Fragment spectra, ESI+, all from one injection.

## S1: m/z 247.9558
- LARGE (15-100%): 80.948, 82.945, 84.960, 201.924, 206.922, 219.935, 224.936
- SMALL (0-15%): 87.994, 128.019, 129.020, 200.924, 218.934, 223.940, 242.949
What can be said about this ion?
Reads as inorganic or metal-containing ion. Estimated probability 0.80. Observed at 36 s.

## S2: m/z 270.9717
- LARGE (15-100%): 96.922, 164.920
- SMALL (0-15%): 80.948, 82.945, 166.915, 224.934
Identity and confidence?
Reads as inorganic or metal-containing ion. Estimated probability 0.80. Observed at 36 s.

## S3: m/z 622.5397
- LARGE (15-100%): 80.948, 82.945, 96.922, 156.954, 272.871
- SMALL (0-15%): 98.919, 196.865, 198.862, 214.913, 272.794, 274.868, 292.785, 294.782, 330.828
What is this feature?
Reads as inorganic or metal-containing ion. Estimated probability 0.80. Observed at 37 s.

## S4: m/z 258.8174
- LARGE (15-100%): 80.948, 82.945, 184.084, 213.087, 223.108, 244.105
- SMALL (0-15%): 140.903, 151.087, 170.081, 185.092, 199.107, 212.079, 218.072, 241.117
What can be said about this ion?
Reads as inorganic or metal-containing ion. A better scan would help confirm this. Estimated probability 0.78. Observed at 38 s.

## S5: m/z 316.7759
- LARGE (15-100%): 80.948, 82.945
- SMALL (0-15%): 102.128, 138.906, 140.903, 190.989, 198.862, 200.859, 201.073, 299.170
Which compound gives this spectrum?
Reads as inorganic or metal-containing ion. Estimated probability 0.80. Observed at 38 s.

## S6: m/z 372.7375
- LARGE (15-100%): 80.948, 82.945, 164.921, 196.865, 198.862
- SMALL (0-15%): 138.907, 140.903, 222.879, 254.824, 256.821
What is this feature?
Reads as inorganic or metal-containing ion. Estimated probability 0.80. Observed at 38 s.

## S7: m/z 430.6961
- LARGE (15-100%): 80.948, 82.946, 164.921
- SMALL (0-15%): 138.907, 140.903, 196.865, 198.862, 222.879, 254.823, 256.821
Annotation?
Reads as inorganic or metal-containing ion. Estimated probability 0.80. Observed at 39 s.

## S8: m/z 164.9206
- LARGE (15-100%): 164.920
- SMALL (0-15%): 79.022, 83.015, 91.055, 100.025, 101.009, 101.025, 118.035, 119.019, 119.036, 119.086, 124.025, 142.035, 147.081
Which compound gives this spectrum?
Not annotated. Observed at 39 s.

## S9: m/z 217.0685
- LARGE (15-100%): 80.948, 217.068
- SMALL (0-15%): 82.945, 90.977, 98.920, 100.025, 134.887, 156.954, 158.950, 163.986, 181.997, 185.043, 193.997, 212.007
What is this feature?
Reads as inorganic or metal-containing ion. A better scan would help confirm this. Estimated probability 0.78. Observed at 40 s.

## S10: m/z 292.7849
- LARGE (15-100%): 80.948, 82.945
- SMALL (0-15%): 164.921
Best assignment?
Reads as inorganic or metal-containing ion. Estimated probability 0.80. Observed at 41 s.

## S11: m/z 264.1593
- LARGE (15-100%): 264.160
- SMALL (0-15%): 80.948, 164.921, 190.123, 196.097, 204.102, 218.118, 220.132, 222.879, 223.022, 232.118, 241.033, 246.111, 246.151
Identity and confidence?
Composition C15H22NO3+; not identified further. Another ion of the same compound would help confirm this. Observed at 42 s.

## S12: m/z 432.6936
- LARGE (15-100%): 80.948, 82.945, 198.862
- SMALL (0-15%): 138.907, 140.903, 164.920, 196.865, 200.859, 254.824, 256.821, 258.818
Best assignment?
Reads as inorganic or metal-containing ion. Estimated probability 0.80. Observed at 42 s.

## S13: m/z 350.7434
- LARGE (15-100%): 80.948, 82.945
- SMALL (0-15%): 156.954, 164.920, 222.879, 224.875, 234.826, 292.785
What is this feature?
Reads as inorganic or metal-containing ion. Estimated probability 0.80. Observed at 43 s.

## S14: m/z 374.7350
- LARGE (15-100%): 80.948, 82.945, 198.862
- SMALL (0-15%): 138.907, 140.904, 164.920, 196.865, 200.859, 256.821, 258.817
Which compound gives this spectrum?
Reads as inorganic or metal-containing ion. Estimated probability 0.80. Observed at 44 s.

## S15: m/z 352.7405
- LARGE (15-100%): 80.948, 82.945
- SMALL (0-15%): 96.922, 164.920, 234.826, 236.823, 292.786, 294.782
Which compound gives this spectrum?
Reads as inorganic or metal-containing ion. Estimated probability 0.80. Observed at 44 s.

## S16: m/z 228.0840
- LARGE (15-100%): 187.058 [C6H12NaO5+ (C2H3N lost)], 228.084 [precursor]
- SMALL (0-15%): 80.948, 82.945, 90.977, 150.090, 163.939, 168.063 [C6H11NNaO3+ (C2H4O2 lost)], 168.102, 172.942, 186.957, 209.926, 210.074 [C8H13NNaO4+ (H2O lost)], 210.112
Which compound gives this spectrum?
C8H15NNaO5+; most likely C8H15NO5 as [M+Na]+. No structure assigned. Estimated probability 0.79. Observed at 48 s.

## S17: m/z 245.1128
- LARGE (15-100%): 186.100, 230.090 [C9H14N2O5+•], 245.113 [precursor]
- SMALL (0-15%): 80.948, 82.945, 120.081 [C8H10N+], 137.071 [C7H9N2O+], 150.079, 151.087 [C8H11N2O+ (C2H6O4 lost)], 184.084, 197.093 [C9H13N2O3+ (CH4O2 lost)], 199.108 [C9H15N2O3+ (CH2O2 lost)], 209.092 [C10H13N2O3+ (2 H2O lost)], 226.891
Identity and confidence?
Likely Palythine, COC1=C(NCC(=O)O)CC(O)(CO)CC1=N (C10H16N2O5, [M+H]+). Class: Carboxylic acids and derivatives. Estimated probability 0.76. Observed at 50 s.
Possible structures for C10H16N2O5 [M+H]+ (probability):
Palythine, COC1=C(NCC(=O)O)CC(O)(CO)CC1=N: 0.76
none of these: 0.24

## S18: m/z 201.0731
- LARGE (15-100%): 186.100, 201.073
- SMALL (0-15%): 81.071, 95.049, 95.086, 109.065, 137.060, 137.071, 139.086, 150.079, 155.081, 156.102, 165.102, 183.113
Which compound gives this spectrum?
Ion formula probably C7H14NaO5+. This spectrum alone may not be enough to confirm it. Observed at 50 s.

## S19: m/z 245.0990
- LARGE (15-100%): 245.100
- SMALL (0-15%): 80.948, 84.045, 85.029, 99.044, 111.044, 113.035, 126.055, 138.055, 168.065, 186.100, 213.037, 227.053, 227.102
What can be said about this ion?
Small ions: 113.035 C4H5N2O2+. Observed at 51 s.

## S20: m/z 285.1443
- LARGE (15-100%): 197.092 [C9H13N2O3+ (C4H8O2 lost)], 270.121, 285.144 [precursor]
- SMALL (0-15%): 138.055 [C7H8NO2+], 195.113 [C10H15N2O2+ (C3H6O3 lost)], 224.115 [C11H16N2O3+•], 225.123 [C11H17N2O3+ (C2H4O2 lost)], 226.131 [C11H18N2O3+•], 239.102 [C11H15N2O4+ (C2H6O lost)], 239.139 [C12H19N2O3+ (CH2O2 lost)], 249.123 [C13H17N2O3+ (2 H2O lost)], 252.110, 253.118 [C12H17N2O4+ (CH4O lost)], 267.134 [C13H19N2O4+ (H2O lost)]
Best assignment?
Composition C13H21N2O5+; not identified further. Estimated probability 1.00. Observed at 54 s.

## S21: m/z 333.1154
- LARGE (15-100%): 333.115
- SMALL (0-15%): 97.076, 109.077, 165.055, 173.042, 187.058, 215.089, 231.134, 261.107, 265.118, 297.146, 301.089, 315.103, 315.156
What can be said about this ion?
Ion formula probably C12H22NaO9+. A better scan would help confirm this. Observed at 56 s.

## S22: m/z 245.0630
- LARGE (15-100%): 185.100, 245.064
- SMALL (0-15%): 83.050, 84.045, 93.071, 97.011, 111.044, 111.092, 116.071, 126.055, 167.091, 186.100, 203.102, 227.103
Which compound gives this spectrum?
Small ions: 126.055 C6H8NO2+, 93.071 C7H9+, 84.045 C4H6NO+, 83.050 C5H7O+. Observed at 58 s.

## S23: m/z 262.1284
- LARGE (15-100%): 83.050 [C5H7O+], 85.029 [C4H5O2+], 98.060 [C5H8NO+], 111.044 [C6H7O2+], 124.076 [C7H10NO+], 126.055 [C6H8NO2+], 128.071 [C6H10NO2+], 134.060 [C8H8NO+], 140.071 [C7H10NO2+], 152.071 [C8H10NO2+], 184.097 [C9H14NO3+ (C2H6O3 lost)], 212.093 [C10H14NO4+ (CH6O2 lost)], 226.106, 244.117
Identity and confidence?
C11H20NO6+; most likely C11H19NO6 as [M+H]+. No structure assigned. Estimated probability 0.73. Observed at 60 s.

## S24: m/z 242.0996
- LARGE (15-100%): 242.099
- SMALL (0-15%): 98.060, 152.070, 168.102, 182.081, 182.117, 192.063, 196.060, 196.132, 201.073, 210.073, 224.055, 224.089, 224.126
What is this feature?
Ion formula probably C9H17NNaO5+. Observed at 62 s.

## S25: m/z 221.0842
- LARGE (15-100%): 101.024 [C4H5O3+], 119.034 [C4H7O4+], 159.065 [C7H11O4+ (C2H6S lost)]
- SMALL (0-15%): 83.050, 85.029 [C4H5O2+], 87.045 [C4H7O2+], 117.055 [C5H9O3+], 129.074, 161.096, 165.055, 175.087, 179.106, 189.095, 203.081
Which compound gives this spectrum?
C9H17O4S+; most likely C9H17O4S as [M]+. No structure assigned. Estimated probability 0.78. Observed at 62 s.
Possible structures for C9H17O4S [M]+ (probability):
COC(=O)CC(=O)OCCC[S+](C)C (in silico): 0.12
none of these: 0.88

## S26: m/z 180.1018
- LARGE (15-100%): 180.101 [precursor]
- SMALL (0-15%): 103.039, 107.073 [C7H9N+•], 110.035, 120.081 [C8H10N+ (C2H4O2 lost)], 122.097 [C8H12N+ (C2H2O2 lost)], 134.060 [C8H8NO+ (C2H6O lost)], 134.096 [C9H12N+ (CH2O2 lost)], 137.082, 148.076 [C9H10NO+ (CH4O lost)], 152.070 [C8H10NO2+ (C2H4 lost)], 153.040, 162.055, 162.091 [C10H12NO+ (H2O lost)]
What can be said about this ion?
C10H14NO2+; most likely C10H13NO2 as [M+H]+. No structure assigned. Estimated probability 0.86. Observed at 62 s.

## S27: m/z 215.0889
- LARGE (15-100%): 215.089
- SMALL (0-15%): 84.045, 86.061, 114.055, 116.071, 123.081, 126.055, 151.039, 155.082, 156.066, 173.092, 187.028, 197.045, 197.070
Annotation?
Ion formula probably C8H16NaO5+. A better scan would help confirm this. Observed at 63 s.

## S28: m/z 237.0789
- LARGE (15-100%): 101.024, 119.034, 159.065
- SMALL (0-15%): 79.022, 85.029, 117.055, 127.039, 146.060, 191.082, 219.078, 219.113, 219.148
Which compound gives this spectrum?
Ranked ion formulas (unconfirmed): C9H17O5S+ (67% of fragment height). Top candidate: [M+H]+ of C9H16O5S. If C9H17O5S+: peaks explained: 159.065 C7H11O4+, 119.034 C4H7O4+, 117.055 C5H9O3+, 101.024 C4H5O3+, 79.022 C2H7OS+. Observed at 64 s.

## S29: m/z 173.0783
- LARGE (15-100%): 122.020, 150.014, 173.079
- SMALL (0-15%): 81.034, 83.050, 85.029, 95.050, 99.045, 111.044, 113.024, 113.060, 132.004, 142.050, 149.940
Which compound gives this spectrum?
Ion formula probably C6H14NaO4+. A better scan would help confirm this. Observed at 64 s.

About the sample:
Source given for the study: environmental samples
Instrument: Q Exactive
Storage ph: 2
Material: seawater extracted on PPL resin
Treatment: xenobiotic mix spike
Setting: coastal seawater pier
Time: 20 h
Dose: 10 ng
Title: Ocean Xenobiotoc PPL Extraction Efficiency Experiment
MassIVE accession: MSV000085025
